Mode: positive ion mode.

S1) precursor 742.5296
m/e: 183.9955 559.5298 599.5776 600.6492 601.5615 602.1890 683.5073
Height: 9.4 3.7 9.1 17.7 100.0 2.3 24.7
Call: Tentative composition C41H75NO8P+. The selected precursor is its M+2 isotope peak. RT 53.5 min.

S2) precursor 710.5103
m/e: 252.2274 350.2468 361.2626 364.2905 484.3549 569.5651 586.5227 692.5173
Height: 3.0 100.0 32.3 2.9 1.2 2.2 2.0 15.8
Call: Tentative composition C40H73NO7P+. RT 53.7 min.
Assigned peaks: 361.2626 C22H35NO3+•

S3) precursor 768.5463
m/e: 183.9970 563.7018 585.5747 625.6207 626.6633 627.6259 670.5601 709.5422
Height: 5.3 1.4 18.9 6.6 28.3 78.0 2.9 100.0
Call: Tentative composition C41H80NNaO8P+. A better scan would help confirm this. RT 53.9 min.
Assigned peaks: 709.5422 C41H76NO6P+•

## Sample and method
Species: Homo sapiens
Mass spectrometer: LTQ Orbitrap Velos
Time: 12 hours
Treatment: MERS-CoV delta35 mutant infection
Method: lipidomics, positive mode
Material: Calu-3 2B4 cells
Project: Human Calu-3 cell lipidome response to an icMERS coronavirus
